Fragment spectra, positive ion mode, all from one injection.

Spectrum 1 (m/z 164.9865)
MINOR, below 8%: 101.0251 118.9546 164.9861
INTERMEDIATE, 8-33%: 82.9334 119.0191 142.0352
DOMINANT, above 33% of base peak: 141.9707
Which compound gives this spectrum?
Likely inorganic or metal-containing ion.

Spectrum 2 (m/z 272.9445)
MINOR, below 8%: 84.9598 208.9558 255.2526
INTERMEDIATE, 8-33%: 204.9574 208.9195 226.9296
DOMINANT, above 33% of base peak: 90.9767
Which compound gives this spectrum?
Likely inorganic or metal-containing ion.

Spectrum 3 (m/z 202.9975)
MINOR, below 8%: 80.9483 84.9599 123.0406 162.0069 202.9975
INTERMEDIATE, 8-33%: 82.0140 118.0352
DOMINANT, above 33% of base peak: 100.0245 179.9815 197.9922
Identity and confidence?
Probably not a sample metabolite as such: magnesium adduct ion, MgC4H7N2O4S+.

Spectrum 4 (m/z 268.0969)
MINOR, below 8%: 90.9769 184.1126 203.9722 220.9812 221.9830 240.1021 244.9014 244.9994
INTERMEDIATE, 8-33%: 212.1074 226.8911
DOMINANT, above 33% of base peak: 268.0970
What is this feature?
Tentative composition C16H14NO3+. Likely class: Coumarins and derivatives.
Peaks:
- 184.1126 C13H14N+ loss of C3O3
- 212.1074 C14H14NO+ loss of C2O2
- 240.1021 C15H14NO2+ loss of CO
- 268.0970 C16H14NO3+ (precursor)
Ranked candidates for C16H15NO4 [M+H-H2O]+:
- Coumarin 343, O=C(O)c1cc2cc3c4c(c2oc1=O)CCCN4CCC3 (0.39)
- none of these (0.61)

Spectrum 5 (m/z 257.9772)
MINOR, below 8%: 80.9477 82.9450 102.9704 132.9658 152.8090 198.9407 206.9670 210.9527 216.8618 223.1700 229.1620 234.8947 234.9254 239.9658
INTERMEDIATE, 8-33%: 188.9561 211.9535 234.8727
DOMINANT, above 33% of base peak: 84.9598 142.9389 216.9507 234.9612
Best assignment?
Likely inorganic or metal-containing ion.

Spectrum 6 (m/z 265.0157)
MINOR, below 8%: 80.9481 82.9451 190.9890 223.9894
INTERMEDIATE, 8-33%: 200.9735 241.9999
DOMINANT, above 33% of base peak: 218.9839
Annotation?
Likely metal adduct ion.

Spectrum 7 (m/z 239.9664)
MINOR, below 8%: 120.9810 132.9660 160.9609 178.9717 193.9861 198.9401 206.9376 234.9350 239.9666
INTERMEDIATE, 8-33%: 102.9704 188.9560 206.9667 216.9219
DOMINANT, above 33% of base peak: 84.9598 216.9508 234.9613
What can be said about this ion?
Likely inorganic or metal-containing ion.

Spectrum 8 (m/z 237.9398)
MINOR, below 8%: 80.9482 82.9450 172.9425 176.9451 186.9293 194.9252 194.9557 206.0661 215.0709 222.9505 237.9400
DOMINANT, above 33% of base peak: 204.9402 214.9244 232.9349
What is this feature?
Likely inorganic or metal-containing ion.

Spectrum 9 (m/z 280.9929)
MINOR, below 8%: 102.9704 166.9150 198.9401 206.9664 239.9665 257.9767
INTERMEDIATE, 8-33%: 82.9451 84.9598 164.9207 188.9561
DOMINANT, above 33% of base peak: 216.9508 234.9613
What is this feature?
Likely inorganic or metal-containing ion.

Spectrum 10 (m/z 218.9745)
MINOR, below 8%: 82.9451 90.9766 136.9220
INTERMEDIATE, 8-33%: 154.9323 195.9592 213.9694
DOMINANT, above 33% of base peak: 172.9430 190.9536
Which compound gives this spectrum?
Likely inorganic or metal-containing ion.

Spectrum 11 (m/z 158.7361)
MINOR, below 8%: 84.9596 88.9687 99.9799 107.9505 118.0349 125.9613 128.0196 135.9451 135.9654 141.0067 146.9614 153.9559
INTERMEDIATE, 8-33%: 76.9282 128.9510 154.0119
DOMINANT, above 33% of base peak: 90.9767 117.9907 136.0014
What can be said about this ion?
Likely inorganic or metal-containing ion.

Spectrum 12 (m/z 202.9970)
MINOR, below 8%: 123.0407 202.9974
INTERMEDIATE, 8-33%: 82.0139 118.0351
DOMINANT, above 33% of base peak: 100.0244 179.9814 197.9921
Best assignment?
Probably not a sample metabolite as such: magnesium adduct ion, MgC4H7N2O4S+.

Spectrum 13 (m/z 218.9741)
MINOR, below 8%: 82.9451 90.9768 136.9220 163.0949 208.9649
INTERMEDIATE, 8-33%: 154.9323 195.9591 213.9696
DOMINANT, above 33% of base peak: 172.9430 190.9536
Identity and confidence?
Likely inorganic or metal-containing ion.

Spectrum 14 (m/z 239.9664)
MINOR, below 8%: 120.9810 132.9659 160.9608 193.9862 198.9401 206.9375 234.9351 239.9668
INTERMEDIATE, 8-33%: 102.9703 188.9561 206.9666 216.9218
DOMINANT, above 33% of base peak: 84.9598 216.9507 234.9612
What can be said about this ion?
Likely inorganic or metal-containing ion.

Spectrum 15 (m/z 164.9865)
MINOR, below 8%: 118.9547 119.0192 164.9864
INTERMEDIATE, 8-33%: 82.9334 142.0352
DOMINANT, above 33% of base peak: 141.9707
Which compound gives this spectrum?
Likely inorganic or metal-containing ion.

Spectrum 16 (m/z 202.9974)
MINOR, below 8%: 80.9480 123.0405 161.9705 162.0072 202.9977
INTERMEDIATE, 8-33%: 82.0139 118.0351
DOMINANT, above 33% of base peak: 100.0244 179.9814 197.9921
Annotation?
Probably not a sample metabolite as such: magnesium adduct ion, MgC4H7N2O4S+.

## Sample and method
Instrument: Q Exactive
Preparation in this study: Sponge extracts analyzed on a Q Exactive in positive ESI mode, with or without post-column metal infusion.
Run type: pooled QC
Method: positive mode, V/Ca/Mg infusion
Project: 06102022 QE pos-mode
